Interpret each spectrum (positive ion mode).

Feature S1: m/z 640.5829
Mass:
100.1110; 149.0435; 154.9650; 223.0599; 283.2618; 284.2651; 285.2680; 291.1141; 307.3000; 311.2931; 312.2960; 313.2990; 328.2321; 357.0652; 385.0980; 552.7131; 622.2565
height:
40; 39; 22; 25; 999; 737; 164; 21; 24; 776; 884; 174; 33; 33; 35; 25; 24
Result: Tentative composition C39H78NO5+. It comes off at 3516 s.

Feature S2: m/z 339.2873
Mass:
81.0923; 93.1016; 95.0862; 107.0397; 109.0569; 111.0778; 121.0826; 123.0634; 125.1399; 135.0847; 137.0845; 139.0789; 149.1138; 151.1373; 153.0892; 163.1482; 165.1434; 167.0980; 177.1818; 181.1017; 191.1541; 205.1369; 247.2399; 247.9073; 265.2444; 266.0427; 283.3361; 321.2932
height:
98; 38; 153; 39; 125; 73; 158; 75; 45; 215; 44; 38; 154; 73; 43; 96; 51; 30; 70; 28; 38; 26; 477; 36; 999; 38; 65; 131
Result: Tentative composition C21H39O3+. Much of the strong signal is not assigned to this ion. It comes off at 3519 s.

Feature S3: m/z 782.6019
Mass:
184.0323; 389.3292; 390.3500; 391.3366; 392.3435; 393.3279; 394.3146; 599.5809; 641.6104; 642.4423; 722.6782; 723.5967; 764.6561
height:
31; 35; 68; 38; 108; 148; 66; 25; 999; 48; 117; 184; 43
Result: Tentative composition C45H85NO7P+. It comes off at 3520 s.

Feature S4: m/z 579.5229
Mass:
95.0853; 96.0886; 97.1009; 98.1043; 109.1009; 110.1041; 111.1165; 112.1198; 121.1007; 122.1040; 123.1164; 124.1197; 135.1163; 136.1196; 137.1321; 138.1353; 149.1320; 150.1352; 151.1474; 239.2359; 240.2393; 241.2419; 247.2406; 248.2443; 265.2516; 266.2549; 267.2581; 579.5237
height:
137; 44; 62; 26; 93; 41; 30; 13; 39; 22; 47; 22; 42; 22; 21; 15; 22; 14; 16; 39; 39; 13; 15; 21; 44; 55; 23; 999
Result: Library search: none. No formula scored well. Fragments with one fitting formula: 151.1474 C11H19+, 149.1320 C11H17+, 137.1321 C10H17+, 135.1163 C10H15+, 123.1164 C9H15+, 121.1007 C9H13+, 111.1165 C8H15+, 109.1009 C8H13+, 97.1009 C7H13+, 95.0853 C7H11+. It comes off at 3520 s.

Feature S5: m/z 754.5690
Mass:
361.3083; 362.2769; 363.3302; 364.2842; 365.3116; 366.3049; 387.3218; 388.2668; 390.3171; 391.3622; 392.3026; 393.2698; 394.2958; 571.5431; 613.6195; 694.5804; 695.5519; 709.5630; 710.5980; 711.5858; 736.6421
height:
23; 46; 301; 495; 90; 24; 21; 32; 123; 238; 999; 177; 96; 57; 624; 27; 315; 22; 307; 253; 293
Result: Tentative composition C43H81NO7P+. This scan alone may not settle the call. It comes off at 3525 s.

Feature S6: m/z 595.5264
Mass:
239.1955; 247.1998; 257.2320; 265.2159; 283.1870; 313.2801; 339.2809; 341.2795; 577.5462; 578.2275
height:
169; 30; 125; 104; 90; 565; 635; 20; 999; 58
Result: Tentative composition C37H71O5+. Much of the strong signal is not assigned to this ion. It comes off at 3526 s.

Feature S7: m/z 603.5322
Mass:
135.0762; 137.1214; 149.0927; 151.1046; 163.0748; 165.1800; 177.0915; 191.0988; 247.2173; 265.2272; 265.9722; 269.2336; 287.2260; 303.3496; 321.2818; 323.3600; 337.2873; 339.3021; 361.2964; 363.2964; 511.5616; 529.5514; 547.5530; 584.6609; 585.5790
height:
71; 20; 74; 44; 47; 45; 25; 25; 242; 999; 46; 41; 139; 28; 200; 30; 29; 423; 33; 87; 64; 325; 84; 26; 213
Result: Tentative composition C39H71O4+. Much of the strong signal is not assigned to this ion. It comes off at 3530 s.

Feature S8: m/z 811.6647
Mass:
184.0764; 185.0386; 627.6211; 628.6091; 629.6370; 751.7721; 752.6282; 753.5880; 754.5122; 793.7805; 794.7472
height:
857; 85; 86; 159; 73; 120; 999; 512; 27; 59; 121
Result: Probably SM 42:3;O2, C47H91N2O6P, as [M+H]+. It comes off at 3535 s.
Peak formulas, by exact mass: 752.6282 C45H87NO5P+; 753.5880 C43H82N2O6P+

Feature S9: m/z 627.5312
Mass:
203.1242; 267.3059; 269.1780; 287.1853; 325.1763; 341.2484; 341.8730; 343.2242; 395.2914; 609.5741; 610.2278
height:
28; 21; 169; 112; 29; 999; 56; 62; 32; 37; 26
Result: The ion is C41H71O4+. This scan alone may not settle the call. It comes off at 3542 s.

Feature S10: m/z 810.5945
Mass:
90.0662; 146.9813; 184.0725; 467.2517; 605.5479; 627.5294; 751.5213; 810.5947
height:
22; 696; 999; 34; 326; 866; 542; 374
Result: Tentative composition C46H85NO8P+. This spectrum alone may not be enough to confirm it. It comes off at 3547 s.
Peak formulas, by exact mass: 184.0725 C5H15NO4P+; 605.5479 C39H73O4+; 627.5294 C41H71O4+; 751.5213 C43H76O8P+; 810.5947 precursor

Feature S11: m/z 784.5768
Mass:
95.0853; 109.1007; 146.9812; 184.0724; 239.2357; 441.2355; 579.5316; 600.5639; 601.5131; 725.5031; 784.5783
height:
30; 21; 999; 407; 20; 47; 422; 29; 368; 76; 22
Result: Tentative composition C42H84NNaO8P+. Class: Glycerophospholipids. It comes off at 3553 s.
Peak formulas, by exact mass: 146.9812 C2H5NaO4P+; 441.2355 C21H39NaO6P+; 601.5131 C37H70NaO4+; 725.5031 C39H75NaO8P+; 784.5783 precursor

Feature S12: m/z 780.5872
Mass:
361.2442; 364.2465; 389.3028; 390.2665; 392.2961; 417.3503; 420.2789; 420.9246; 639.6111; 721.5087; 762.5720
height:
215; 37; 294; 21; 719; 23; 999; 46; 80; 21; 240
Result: Tentative composition C45H83NO7P+. Class: Glycerophospholipids. It comes off at 3556 s.
Peak formulas, by exact mass: 389.3028 C25H41O3+

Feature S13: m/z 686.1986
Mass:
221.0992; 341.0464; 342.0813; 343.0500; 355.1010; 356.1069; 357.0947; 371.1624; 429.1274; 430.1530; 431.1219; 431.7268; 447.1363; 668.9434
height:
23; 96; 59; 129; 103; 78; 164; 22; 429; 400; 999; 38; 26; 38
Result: Reads as siloxane background ion. This scan alone may not settle the call. It comes off at 3566 s.

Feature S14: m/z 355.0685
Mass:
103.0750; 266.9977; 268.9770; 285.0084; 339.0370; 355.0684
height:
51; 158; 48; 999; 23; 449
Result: Reads as siloxane background ion. It comes off at 3595 s.

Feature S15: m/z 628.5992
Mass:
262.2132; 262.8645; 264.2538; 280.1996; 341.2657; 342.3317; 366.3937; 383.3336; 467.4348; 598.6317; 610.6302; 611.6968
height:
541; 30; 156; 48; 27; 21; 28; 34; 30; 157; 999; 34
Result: The ion is C42H78NO2+. This scan alone may not settle the call. Much of the strong signal is not assigned to this ion. It comes off at 3603 s.

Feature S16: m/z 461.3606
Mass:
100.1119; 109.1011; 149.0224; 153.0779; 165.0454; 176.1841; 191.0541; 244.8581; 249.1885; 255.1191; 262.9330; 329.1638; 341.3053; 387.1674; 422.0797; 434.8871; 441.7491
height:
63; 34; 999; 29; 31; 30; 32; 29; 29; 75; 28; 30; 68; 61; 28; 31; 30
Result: Ion C29H49O4+, likely [M+H]+ of C29H48O4; structure open. Class: Benzene and substituted derivatives. It comes off at 3604 s.
Ranked candidates for C29H48O4 [M+H]+: 1-O-decyl 2-O-undecyl benzene-1,2-dicarboxylate, CCCCCCCCCCCOC(=O)c1ccccc1C(=O)OCCCCCCCCCC (16%); 2-henicosoxycarbonylbenzoic acid, CCCCCCCCCCCCCCCCCCCCCOC(=O)c1ccccc1C(=O)O (10%); 2-O-heptan-2-yl 1-O-tetradecyl benzene-1,2-dicarboxylate, CCCCCCCCCCCCCCOC(=O)c1ccccc1C(=O)OC(C)CCCCC (3%); none of these (71%)
Peak formulas, by exact mass: 149.0224 C8H5O3+; 341.3053 C21H41O3+

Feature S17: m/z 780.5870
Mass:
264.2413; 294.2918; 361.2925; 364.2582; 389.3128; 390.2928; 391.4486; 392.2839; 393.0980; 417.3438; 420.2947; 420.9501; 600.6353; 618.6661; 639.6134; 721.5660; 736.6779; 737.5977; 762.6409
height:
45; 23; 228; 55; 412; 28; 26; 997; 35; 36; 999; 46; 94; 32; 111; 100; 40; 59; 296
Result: The ion is C45H83NO7P+. This scan alone may not settle the call. It comes off at 3617 s.

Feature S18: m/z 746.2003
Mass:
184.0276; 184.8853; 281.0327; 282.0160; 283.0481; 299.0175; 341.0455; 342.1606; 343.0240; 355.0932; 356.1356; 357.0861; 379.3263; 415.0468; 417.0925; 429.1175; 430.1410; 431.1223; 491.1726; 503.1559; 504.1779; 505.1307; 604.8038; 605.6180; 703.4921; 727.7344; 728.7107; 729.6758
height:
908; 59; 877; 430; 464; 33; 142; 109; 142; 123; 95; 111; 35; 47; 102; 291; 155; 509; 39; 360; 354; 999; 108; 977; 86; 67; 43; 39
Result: Reads as siloxane background ion. This scan alone may not settle the call. It comes off at 3635 s.

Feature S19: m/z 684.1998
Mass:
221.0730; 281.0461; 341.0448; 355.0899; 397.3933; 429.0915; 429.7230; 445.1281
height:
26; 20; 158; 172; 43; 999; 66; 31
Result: Reads as siloxane background ion. This scan alone may not settle the call. It comes off at 3636 s.

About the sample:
Species: Mus musculus
Acquired on: LTQ Orbitrap Velos Pro
Time: 2 days
Method: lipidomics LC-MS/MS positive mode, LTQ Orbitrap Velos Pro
Material: lung
Data set: Mouse lung lipidomics response to a wild type infectious clone of H7N9 Influenza virus and mutants
